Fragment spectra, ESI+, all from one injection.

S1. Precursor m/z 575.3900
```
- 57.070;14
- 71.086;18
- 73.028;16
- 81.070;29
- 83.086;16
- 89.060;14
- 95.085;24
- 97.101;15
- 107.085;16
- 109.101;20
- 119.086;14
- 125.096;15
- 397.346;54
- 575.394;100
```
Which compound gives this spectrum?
Small ions: 119.086 C9H11+, 109.101 C8H13+, 107.085 C8H11+, 97.101 C7H13+, 95.085 C7H11+, 89.060 C4H9O2+, 83.086 C6H11+, 81.070 C6H9+, 73.028 C3H5O2+, 71.086 C5H11+, 57.070 C4H9+. Formula candidates: C29H55N2O9+ (score 0.12, explains 100%). It comes off at 334 s.

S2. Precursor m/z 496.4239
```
- 57.070;48 [C4H9+]
- 71.086;53 [C5H11+]
- 81.070;13 [C6H9+]
- 83.086;14 [C6H11+]
- 85.101;38 [C6H13+]
- 89.060;100
- 95.085;15 [C7H11+]
- 99.044;22 [C5H7O2+]
- 133.086;64
- 177.112;19
- 211.133;14 [C12H19O3+]
- 271.226;12 [C16H31O3+]
- 283.174;23 [C12H27O7+]
- 479.395;18 [C26H55O7+]
```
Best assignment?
[M+NH4]+ of C26H54O7; a weak lead is 3,6,9,12,15,18-Hexaoxadotriacontan-1-ol, CCCCCCCCCCCCCCOCCOCCOCCOCCOCCOCCO or something close to it. It comes off at 330 s.
Chance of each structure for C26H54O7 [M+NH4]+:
  3,6,9,12,15,18-Hexaoxadotriacontan-1-ol, CCCCCCCCCCCCCCOCCOCCOCCOCCOCCOCCO, p=0.64
  something else, p=0.36

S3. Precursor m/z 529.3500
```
- 71.086;57 [C5H11+]
- 73.029;100 [C3H5O2+]
- 81.070;34 [C6H9+]
- 85.101;37 [C6H13+]
- 89.060;91
- 95.085;47 [C7H11+]
- 109.101;37 [C8H13+]
- 121.065;54 [C8H9O+]
- 133.086;60
- 165.091;41 [C10H13O2+]
- 189.164;86 [C14H21+]
- 233.114;72 [C12H18NaO3+]
- 359.206;39
- 529.352;85 [C30H50NaO6+ (precursor)]
```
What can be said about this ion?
Likely formula C30H50O6 ([M+Na]+, ion C30H50NaO6+). This scan alone may not settle the call. It comes off at 330 s.

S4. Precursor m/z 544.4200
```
- 81.070;36 [C6H9+]
- 83.085;23 [C6H11+]
- 95.049;28 [C6H7O+]
- 95.085;26 [C7H11+]
- 97.101;45 [C7H13+]
- 109.101;20 [C8H13+]
- 125.096;46
- 189.112;41 [C9H17O4+]
- 209.117;30 [C12H17O3+]
- 227.128;100 [C12H19O4+]
- 245.138;44 [C12H21O5+]
- 339.289;38 [C21H39O3+]
- 509.384;57 [C30H53O6+]
- 510.386;20
```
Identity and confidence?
Ion formula probably C30H58NO7+. It comes off at 343 s.

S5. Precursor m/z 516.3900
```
- 81.070;49 [C6H9+]
- 83.085;27 [C6H11+]
- 95.049;50 [C6H7O+]
- 95.085;27 [C7H11+]
- 97.101;46 [C7H13+]
- 109.101;25 [C8H13+]
- 125.096;55
- 189.112;46 [C9H17O4+]
- 207.101;25 [C12H15O3+]
- 209.117;55 [C12H17O3+]
- 227.127;100 [C12H19O4+]
- 245.138;46 [C12H21O5+]
- 311.257;49 [C19H35O3+]
- 481.352;40 [C28H49O6+]
```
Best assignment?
Ion formula probably C28H54NO7+. It comes off at 334 s.

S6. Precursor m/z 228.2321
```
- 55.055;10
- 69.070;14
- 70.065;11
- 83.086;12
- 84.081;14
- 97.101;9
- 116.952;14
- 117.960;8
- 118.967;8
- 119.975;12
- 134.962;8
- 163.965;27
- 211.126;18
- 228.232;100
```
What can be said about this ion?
Likely formula C14H29NO ([M+H]+, ion C14H30NO+). It comes off at 336 s.

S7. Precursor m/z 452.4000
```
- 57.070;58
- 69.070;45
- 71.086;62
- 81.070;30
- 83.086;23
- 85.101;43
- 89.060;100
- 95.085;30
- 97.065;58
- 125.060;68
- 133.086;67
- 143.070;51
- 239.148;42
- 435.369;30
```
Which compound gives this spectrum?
Small ions: 95.085 C7H11+, 89.060 C4H9O2+, 85.101 C6H13+, 83.086 C6H11+, 81.070 C6H9+, 71.086 C5H11+, 69.070 C5H9+, 57.070 C4H9+. It comes off at 331 s.

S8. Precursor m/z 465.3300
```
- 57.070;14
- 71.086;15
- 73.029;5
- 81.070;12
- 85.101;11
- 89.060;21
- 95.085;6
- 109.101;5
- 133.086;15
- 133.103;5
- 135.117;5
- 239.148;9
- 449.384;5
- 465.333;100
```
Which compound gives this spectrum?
Small ions: 135.117 C10H15+, 109.101 C8H13+, 95.085 C7H11+, 89.060 C4H9O2+, 85.101 C6H13+, 81.070 C6H9+, 73.029 C3H5O2+, 71.086 C5H11+, 57.070 C4H9+. It comes off at 335 s.

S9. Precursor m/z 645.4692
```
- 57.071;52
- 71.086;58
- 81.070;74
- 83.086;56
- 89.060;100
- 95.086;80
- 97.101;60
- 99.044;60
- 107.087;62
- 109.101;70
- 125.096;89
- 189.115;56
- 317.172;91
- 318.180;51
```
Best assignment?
Small ions: 109.101 C8H13+, 107.087 C8H11+, 97.101 C7H13+, 95.086 C7H11+, 89.060 C4H9O2+, 83.086 C6H11+, 81.070 C6H9+, 71.086 C5H11+, 57.071 C4H9+. It comes off at 345 s.

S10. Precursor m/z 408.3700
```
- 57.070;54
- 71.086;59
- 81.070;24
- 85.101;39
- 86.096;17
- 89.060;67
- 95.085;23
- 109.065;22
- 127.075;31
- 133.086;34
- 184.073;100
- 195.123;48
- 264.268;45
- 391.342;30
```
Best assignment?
Mass differences fit NH3 to 391.342. Small ions: 95.085 C7H11+, 89.060 C4H9O2+, 86.096 C5H12N+, 85.101 C6H13+, 81.070 C6H9+, 71.086 C5H11+, 57.070 C4H9+. It comes off at 331 s.

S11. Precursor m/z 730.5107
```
- 67.054;19 [C5H7+]
- 81.070;28 [C6H9+]
- 83.086;22 [C6H11+]
- 95.085;26 [C7H11+]
- 97.101;46 [C7H13+]
- 107.085;21 [C8H11+]
- 109.101;21 [C8H13+]
- 125.096;66
- 189.112;48 [C9H17O4+]
- 227.128;100 [C12H19O4+]
- 228.131;15
- 245.138;16 [C12H21O5+]
- 415.233;25 [C21H35O8+]
- 507.368;21 [C30H51O6+]
```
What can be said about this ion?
Ion formula probably C39H72NO11+. It comes off at 330 s.

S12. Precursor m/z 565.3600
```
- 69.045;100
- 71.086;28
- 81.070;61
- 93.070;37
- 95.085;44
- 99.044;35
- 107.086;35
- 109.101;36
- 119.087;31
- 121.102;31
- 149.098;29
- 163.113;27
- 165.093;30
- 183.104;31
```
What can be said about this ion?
Small ions: 109.101 C8H13+, 107.086 C8H11+, 95.085 C7H11+, 93.070 C7H9+, 81.070 C6H9+, 71.086 C5H11+, 69.045 C3H5N2+. It comes off at 342 s.

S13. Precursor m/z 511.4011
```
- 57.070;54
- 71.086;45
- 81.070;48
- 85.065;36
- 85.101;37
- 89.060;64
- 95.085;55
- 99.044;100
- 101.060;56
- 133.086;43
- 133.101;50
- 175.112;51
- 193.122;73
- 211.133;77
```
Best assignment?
Small ions: 133.101 C10H13+, 95.085 C7H11+, 89.060 C4H9O2+, 85.101 C6H13+, 81.070 C6H9+, 71.086 C5H11+, 57.070 C4H9+. Formula candidates: C30H55O6+ (score 0.48, explains 96%). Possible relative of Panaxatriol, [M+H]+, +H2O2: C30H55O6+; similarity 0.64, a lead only. It comes off at 335 s.

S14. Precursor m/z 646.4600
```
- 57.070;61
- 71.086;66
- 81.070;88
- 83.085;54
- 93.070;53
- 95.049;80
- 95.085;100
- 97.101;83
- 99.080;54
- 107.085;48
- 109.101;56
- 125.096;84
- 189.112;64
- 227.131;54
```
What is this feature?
Small ions: 109.101 C8H13+, 107.085 C8H11+, 97.101 C7H13+, 95.085 C7H11+, 93.070 C7H9+, 83.085 C6H11+, 81.070 C6H9+, 71.086 C5H11+, 57.070 C4H9+. Formula candidates: C38H65NO5P+ (score 0.12, explains 100%). It comes off at 339 s.

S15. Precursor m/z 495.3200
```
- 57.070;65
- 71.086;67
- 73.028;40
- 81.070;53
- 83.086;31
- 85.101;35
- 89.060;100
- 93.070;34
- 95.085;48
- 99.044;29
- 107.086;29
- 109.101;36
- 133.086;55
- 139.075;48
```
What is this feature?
Small ions: 109.101 C8H13+, 107.086 C8H11+, 95.085 C7H11+, 93.070 C7H9+, 89.060 C4H9O2+, 85.101 C6H13+, 83.086 C6H11+, 81.070 C6H9+, 73.028 C3H5O2+, 71.086 C5H11+, 57.070 C4H9+. It comes off at 335 s.

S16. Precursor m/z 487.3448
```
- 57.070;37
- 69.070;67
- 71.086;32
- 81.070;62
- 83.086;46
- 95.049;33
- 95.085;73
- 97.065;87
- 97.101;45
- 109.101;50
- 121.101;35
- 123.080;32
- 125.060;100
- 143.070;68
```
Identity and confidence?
Formula candidates: C30H47O5+ (score 0.51, explains 100%); C27H51O5S+ (score 0.47, explains 96%). If C30H47O5+: fragments: 143.070 C7H11O3+, 125.060 C7H9O2+, 109.101 C8H13+, 97.101 C7H13+, 97.065 C6H9O+, 95.085 C7H11+, 95.049 C6H7O+, 83.086 C6H11+, 81.070 C6H9+, 71.086 C5H11+, 69.070 C5H9+, 57.070 C4H9+. It comes off at 332 s.

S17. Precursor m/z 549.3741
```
- 57.070;2 [C4H9+]
- 69.071;1 [C5H9+]
- 71.086;2 [C5H11+]
- 81.070;3 [C6H9+]
- 83.086;2 [C6H11+]
- 89.060;3
- 95.085;2 [C7H11+]
- 109.102;2 [C8H13+]
- 163.073;3 [C8H12NaO2+]
- 211.094;6 [C9H16NaO4+]
- 235.134;1 [C14H19O3+]
- 267.123;2 [C14H19O5+]
- 339.294;1
- 549.374;100 [C30H54NaO7+ (precursor)]
```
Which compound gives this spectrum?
Ion formula probably C30H54NaO7+. It comes off at 343 s.

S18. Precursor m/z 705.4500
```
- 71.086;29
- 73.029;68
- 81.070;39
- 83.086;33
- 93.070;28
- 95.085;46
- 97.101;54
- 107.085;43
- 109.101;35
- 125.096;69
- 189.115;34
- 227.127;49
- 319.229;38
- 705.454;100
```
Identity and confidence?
Small ions: 109.101 C8H13+, 107.085 C8H11+, 97.101 C7H13+, 95.085 C7H11+, 93.070 C7H9+, 83.086 C6H11+, 81.070 C6H9+, 73.029 C3H5O2+, 71.086 C5H11+. It comes off at 333 s.

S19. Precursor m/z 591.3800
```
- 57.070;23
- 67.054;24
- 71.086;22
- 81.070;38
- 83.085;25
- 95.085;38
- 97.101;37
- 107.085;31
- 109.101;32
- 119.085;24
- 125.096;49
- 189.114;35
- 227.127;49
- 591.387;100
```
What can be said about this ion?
Small ions: 119.085 C9H11+, 109.101 C8H13+, 107.085 C8H11+, 97.101 C7H13+, 95.085 C7H11+, 83.085 C6H11+, 81.070 C6H9+, 71.086 C5H11+, 67.054 C5H7+, 57.070 C4H9+. It comes off at 333 s.

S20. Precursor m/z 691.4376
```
- 57.070;21 [C4H9+]
- 71.086;16 [C5H11+]
- 81.070;26 [C6H9+]
- 83.085;23 [C6H11+]
- 89.060;35
- 95.085;20 [C7H11+]
- 97.101;30 [C7H13+]
- 125.096;32
- 133.086;16
- 211.094;47 [C9H16NaO4+]
- 227.128;28 [C12H19O4+]
- 311.080;25
- 503.335;22
- 691.438;100 [C37H64NaO10+ (precursor)]
```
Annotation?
Ion formula probably C37H64NaO10+. It comes off at 341 s.

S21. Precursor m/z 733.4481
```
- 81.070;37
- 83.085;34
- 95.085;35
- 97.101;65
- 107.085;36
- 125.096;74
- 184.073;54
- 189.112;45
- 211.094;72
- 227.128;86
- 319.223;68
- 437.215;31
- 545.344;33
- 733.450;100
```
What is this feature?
Small ions: 107.085 C8H11+, 97.101 C7H13+, 95.085 C7H11+, 83.085 C6H11+, 81.070 C6H9+. It comes off at 332 s.

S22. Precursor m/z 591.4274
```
- 57.070;4 [C4H9+]
- 71.086;5 [C5H11+]
- 81.070;18 [C6H9+]
- 83.086;4
- 85.029;3
- 95.085;8 [C7H11+]
- 107.085;5 [C8H11+]
- 109.101;4 [C8H13+]
- 121.101;4
- 125.096;4
- 411.362;100 [C29H47O+]
- 412.365;37
- 413.368;4
- 429.371;5 [C29H49O2+]
```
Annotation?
[M+H]+ of C35H58O7; a weak lead is CCC(CCC(C)C1CCC2C3C(=O)C=C4CC(OC5OC(CO)C(O)C(O)C5O)CCC4(C)C3CCC12C)C(C)C or something close to it. It comes off at 339 s.
Chance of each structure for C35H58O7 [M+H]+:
  CCC(CCC(C)C1CCC2C3C(=O)C=C4CC(OC5OC(CO)C(O)C(O)C5O)CCC4(C)C3CCC12C)C(C)C, p=0.64
  something else, p=0.36

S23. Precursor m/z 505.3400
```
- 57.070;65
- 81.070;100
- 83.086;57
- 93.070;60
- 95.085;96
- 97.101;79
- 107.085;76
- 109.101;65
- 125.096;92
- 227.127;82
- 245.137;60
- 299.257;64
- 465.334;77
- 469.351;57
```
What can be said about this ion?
Small ions: 109.101 C8H13+, 107.085 C8H11+, 97.101 C7H13+, 95.085 C7H11+, 93.070 C7H9+, 83.086 C6H11+, 81.070 C6H9+, 57.070 C4H9+. It comes off at 337 s.

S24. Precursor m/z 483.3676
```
- 55.055;22 [C4H7+]
- 57.070;44 [C4H9+]
- 71.086;42 [C5H11+]
- 81.070;41 [C6H9+]
- 83.086;45 [C6H11+]
- 85.101;26 [C6H13+]
- 95.085;45 [C7H11+]
- 97.101;96 [C7H13+]
- 107.085;23 [C8H11+]
- 109.101;26 [C8H13+]
- 125.096;100
- 189.112;72 [C9H17O4+]
- 227.127;32 [C12H19O4+]
- 483.370;91 [C28H51O6+ (precursor)]
```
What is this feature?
Ion formula probably C28H51O6+. May be an in-source fragment. It comes off at 342 s.

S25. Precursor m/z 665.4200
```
- 57.071;13 [C4H9+]
- 71.086;13 [C5H11+]
- 81.070;20 [C6H9+]
- 95.086;23 [C7H11+]
- 97.102;20 [C7H13+]
- 107.085;14 [C8H11+]
- 109.101;19 [C8H13+]
- 125.098;28
- 189.112;13 [C9H17O4+]
- 211.094;37 [C9H16NaO4+]
- 227.127;15 [C12H19O4+]
- 283.262;39 [C18H35O2+]
- 477.319;22
- 665.421;100 [C35H62NaO10+ (precursor)]
```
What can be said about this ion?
Ion formula probably C35H62NaO10+. It comes off at 339 s.

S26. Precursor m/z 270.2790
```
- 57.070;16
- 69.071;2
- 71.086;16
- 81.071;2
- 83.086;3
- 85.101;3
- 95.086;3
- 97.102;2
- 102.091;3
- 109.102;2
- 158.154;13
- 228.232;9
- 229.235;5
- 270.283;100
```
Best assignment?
Mass differences fit C3H6 to 228.232. Formula candidates: C17H36NO+ (score 0.77, explains 88%). If right, neutral C17H35NO, [M+H]+. If C17H36NO+: fragment formulas: 228.232 C14H30NO+, 158.154 C9H20NO+, 109.102 C8H13+, 102.091 C5H12NO+, 97.102 C7H13+, 95.086 C7H11+, 85.101 C6H13+, 83.086 C6H11+, 81.071 C6H9+, 71.086 C5H11+, 69.071 C5H9+, 57.070 C4H9+. It comes off at 338 s.

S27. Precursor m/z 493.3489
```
- 57.070;7 [C4H9+]
- 69.070;6 [C5H9+]
- 81.070;12 [C6H9+]
- 93.070;6 [C7H9+]
- 95.085;13 [C7H11+]
- 107.085;9 [C8H11+]
- 109.101;9 [C8H13+]
- 121.101;8
- 123.117;6 [C9H15+]
- 133.101;7 [C10H13+]
- 135.117;7 [C10H15+]
- 147.117;6 [C11H15+]
- 211.094;9 [C9H16NaO4+]
- 493.353;100 [C27H50NaO6+ (precursor)]
```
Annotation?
Ion formula probably C27H50NaO6+. It comes off at 332 s.

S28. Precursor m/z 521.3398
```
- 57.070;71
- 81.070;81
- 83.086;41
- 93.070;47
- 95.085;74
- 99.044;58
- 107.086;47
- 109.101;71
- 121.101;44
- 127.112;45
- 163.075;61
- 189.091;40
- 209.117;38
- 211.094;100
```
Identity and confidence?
Small ions: 109.101 C8H13+, 107.086 C8H11+, 95.085 C7H11+, 93.070 C7H9+, 83.086 C6H11+, 81.070 C6H9+, 57.070 C4H9+. It comes off at 335 s.

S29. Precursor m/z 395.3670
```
- 57.070;40 [C4H9+]
- 69.070;32 [C5H9+]
- 71.086;41 [C5H11+]
- 81.070;81 [C6H9+]
- 83.085;35 [C6H11+]
- 95.085;53 [C7H11+]
- 97.101;34 [C7H13+]
- 107.086;34 [C8H11+]
- 109.101;36 [C8H13+]
- 133.101;57 [C10H13+]
- 145.101;83 [C11H13+]
- 147.117;46 [C11H15+]
- 159.117;70 [C12H15+]
- 395.367;100 [C29H47+ (precursor)]
```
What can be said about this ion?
Likely formula C29H50O2 ([M+H-2H2O]+, ion C29H47+). Likely class: Steroids and steroid derivatives. It comes off at 335 s.

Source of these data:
Source: Homo sapiens
Acquired on: Q Exactive
Preparation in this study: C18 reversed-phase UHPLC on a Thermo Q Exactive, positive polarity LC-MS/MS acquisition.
Material: feces
Method: C18 RP-UHPLC, positive mode, Q Exactive
Title: ONR HumanStudy
